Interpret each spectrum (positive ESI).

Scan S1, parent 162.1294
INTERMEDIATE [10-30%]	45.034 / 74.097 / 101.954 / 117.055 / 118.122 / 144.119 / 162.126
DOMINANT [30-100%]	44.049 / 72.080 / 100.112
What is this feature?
Mass differences fit H2O to 144.119. Low-mass fragments fit 100.112 C6H14N+, 72.080 C4H10N+, 44.049 C2H6N+.

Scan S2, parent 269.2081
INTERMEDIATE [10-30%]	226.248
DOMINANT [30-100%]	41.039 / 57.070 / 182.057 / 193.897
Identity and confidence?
Low-mass fragments fit 57.070 C4H9+, 41.039 C3H5+.

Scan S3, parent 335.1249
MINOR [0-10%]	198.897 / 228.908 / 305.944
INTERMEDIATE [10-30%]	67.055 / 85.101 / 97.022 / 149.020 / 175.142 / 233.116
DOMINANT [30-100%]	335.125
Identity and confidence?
C19H20NaO4+; most likely C19H20O4 as [M+Na]+. No structure assigned. (p = 0.70).
Peaks: 335.125 C19H20NaO4+ precursor; 233.116 C14H17O3+ (loss of C5H3NaO); 149.020 C6H6NaO3+ (loss of C13H14O); 85.101 C6H13+; 67.055 C5H7+

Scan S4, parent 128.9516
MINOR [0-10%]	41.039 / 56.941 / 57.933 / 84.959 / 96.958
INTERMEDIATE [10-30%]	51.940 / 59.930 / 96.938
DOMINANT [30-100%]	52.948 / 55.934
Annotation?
Reads as inorganic or metal-containing ion. (p = 0.80).

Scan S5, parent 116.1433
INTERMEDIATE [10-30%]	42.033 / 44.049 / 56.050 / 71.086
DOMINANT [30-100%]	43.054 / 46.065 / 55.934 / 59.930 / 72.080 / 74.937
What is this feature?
C7H18N+; most likely C7H17N as [M+H]+. No structure assigned. (p = 0.90).
Structure candidates for C7H17N [M+H]+, most likely first: N,N-dimethylpentan-1-amine, CCCCCN(C)C (10%); not listed (90%)
Peaks: 72.080 C4H10N+ (loss of C3H8); 71.086 C5H11+ (loss of C2H7N); 46.065 C2H8N+ (loss of C5H10); 44.049 C2H6N+ (loss of C5H12); 43.054 C3H7+ (loss of C4H11N)

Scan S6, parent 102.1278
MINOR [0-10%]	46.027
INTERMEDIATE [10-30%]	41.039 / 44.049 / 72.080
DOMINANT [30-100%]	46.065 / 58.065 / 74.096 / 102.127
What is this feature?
Likely Triethylamine, CCN(CC)CC (C6H15N, [M+H]+). Class: Organonitrogen compounds. (p = 0.80).
Structure candidates for C6H15N [M+H]+, most likely first: Triethylamine, CCN(CC)CC (80%); not listed (20%)
Peaks: 102.127 C6H16N+ precursor; 74.096 C4H12N+ (loss of C2H4); 72.080 C4H10N+ (loss of C2H6); 58.065 C3H8N+ (loss of C3H8); 46.065 C2H8N+ (loss of C4H8); 44.049 C2H6N+ (loss of C4H10); 41.039 C3H5+ (loss of C3H11N)

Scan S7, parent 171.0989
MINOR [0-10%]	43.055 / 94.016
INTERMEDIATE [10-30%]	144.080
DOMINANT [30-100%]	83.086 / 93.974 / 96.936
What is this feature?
Low-mass fragments fit 43.055 C3H7+.

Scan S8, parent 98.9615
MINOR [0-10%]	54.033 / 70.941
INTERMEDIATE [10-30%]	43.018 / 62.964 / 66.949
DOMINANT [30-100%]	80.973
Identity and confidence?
Reads as inorganic or metal-containing ion. (p = 0.80).

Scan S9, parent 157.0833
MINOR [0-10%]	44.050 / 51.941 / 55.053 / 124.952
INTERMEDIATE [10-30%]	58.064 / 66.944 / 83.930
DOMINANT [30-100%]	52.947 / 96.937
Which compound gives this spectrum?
Reads as inorganic or metal-containing ion. (p = 0.80).

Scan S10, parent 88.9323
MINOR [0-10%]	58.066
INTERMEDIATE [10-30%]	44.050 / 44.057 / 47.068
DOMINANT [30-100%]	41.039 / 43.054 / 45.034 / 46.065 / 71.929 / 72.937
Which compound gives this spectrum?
Probably not a sample metabolite as such: iron adduct ion, FeHO2+. (p = 0.97).

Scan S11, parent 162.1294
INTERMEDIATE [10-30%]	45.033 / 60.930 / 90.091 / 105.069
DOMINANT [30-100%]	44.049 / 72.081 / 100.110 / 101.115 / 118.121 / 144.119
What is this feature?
Mass differences fit H2O to 144.119. Low-mass fragments fit 72.081 C4H10N+, 44.049 C2H6N+.

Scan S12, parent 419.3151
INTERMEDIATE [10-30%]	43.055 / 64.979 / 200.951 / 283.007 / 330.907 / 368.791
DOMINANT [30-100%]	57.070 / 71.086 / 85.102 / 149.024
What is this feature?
Tentative composition C26H43O4+. This spectrum alone may not be enough to confirm it. (p = 0.73).
Peaks: 149.024 C8H5O3+; 57.070 C4H9+; 43.055 C3H7+

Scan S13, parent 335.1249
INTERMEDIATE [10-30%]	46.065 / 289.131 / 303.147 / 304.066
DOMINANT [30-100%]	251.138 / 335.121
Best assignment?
Low-mass fragments fit 46.065 C2H8N+. Ranked ion formulas (unconfirmed): C16H19N2O6+, score 0.10.

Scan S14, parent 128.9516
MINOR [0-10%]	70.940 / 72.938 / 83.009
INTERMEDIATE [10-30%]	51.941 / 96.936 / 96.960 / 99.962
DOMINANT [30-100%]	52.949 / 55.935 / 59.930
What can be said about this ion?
Reads as inorganic or metal-containing ion. (p = 0.80).

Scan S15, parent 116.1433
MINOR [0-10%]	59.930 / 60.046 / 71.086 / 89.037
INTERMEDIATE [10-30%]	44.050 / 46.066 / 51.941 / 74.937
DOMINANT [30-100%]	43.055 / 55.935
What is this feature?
C7H18N+; most likely C7H17N as [M+H]+. No structure assigned.

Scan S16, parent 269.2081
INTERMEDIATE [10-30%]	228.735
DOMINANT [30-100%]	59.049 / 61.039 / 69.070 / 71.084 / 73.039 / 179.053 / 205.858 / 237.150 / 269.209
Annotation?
Low-mass fragments fit 69.070 C5H9+, 59.049 C3H7O+.

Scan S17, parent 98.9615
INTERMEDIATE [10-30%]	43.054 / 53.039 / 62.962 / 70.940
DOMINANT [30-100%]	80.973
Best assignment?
Reads as inorganic or metal-containing ion. (p = 0.80).

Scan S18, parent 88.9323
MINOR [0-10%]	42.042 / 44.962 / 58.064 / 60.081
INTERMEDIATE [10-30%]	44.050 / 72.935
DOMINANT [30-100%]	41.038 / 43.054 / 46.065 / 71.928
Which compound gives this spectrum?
Probably not a sample metabolite as such: iron adduct ion, FeHO2+. (p = 0.97).

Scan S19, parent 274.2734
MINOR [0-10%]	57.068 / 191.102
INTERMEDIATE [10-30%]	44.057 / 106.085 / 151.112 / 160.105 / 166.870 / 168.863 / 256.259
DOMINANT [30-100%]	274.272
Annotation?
The ion is C16H36NO2+. A better scan would help confirm this.

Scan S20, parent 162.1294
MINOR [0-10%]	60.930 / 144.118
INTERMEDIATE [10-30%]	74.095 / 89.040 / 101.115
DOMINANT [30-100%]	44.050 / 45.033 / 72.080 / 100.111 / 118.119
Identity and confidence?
Low-mass fragments fit 72.080 C4H10N+, 44.050 C2H6N+.

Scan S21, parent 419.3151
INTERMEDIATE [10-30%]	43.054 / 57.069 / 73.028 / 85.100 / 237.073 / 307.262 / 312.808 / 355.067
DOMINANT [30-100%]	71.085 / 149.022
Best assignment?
[M+H]+ of C26H42O4; a weak lead is Diisononyl phthalate, CC(C)CCCCCCOC(=O)c1ccccc1C(=O)OCCCCCCC(C)C or something close to it. (p = 0.67).
Structure candidates for C26H42O4 [M+H]+, most likely first: Diisononyl phthalate, CC(C)CCCCCCOC(=O)c1ccccc1C(=O)OCCCCCCC(C)C (67%); Bis(3,5,5-trimethylhexyl) phthalate, CC(CCOC(=O)c1ccccc1C(=O)OCCC(C)CC(C)(C)C)CC(C)(C)C (8%); not listed (25%)
Peaks: 307.262 C20H35O2+ (loss of C6H8O2); 149.022 C8H5O3+; 73.028 C3H5O2+; 71.085 C5H11+; 57.069 C4H9+; 43.054 C3H7+

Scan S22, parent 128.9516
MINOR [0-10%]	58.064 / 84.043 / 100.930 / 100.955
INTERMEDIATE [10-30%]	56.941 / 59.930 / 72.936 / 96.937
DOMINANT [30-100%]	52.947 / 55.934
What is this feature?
Reads as inorganic or metal-containing ion. (p = 0.80).

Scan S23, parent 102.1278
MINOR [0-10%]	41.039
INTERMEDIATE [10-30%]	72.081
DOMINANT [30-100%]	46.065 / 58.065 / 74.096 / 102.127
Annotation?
Likely Triethylamine, CCN(CC)CC (C6H15N, [M+H]+). Class: Organonitrogen compounds. (p = 0.80).
Structure candidates for C6H15N [M+H]+, most likely first: Triethylamine, CCN(CC)CC (80%); not listed (20%)
Peaks: 102.127 C6H16N+ precursor; 74.096 C4H12N+ (loss of C2H4); 72.081 C4H10N+ (loss of C2H6); 58.065 C3H8N+ (loss of C3H8); 46.065 C2H8N+ (loss of C4H8); 41.039 C3H5+ (loss of C3H11N)

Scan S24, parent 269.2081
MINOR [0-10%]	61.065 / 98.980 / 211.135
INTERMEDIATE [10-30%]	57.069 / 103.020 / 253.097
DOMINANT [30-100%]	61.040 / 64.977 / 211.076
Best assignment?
Low-mass fragments fit 61.065 C3H9O+, 57.069 C4H9+.

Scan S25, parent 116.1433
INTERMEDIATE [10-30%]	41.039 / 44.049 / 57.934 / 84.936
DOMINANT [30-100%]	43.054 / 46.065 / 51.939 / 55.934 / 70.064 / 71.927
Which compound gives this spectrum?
C7H18N+; most likely C7H17N as [M+H]+. No structure assigned. Some main peaks are unassigned, so the spectrum may be mixed.

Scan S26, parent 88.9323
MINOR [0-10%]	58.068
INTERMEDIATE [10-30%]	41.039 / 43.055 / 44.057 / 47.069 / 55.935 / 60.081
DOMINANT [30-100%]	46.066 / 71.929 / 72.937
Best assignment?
Probably not a sample metabolite as such: iron adduct ion, FeHO2+. (p = 0.97).

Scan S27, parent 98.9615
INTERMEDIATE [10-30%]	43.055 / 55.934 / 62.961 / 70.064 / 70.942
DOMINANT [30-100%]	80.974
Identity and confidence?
Reads as inorganic or metal-containing ion. (p = 0.80).

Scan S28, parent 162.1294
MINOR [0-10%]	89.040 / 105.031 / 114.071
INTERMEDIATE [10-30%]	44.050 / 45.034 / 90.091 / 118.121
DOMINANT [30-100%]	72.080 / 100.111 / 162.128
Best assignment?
Low-mass fragments fit 100.111 C6H14N+, 72.080 C4H10N+, 44.050 C2H6N+.

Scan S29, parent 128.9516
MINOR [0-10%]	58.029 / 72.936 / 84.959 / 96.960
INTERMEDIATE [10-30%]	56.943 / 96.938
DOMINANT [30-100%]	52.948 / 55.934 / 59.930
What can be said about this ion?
Reads as inorganic or metal-containing ion. (p = 0.80).

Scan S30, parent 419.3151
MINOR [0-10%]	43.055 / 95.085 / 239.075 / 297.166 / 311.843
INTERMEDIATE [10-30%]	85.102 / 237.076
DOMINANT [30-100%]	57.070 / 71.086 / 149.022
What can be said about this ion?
Tentative composition C26H43O4+. This spectrum alone may not be enough to confirm it. (p = 0.73).
Peaks: 149.022 C8H5O3+; 95.085 C7H11+; 71.086 C5H11+; 57.070 C4H9+

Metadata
Species: Homo sapiens
Acquired on: 6545 Q-TOF LC/MS
Data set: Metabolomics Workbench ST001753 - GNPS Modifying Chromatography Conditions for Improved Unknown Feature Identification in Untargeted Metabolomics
Tags: GNPS
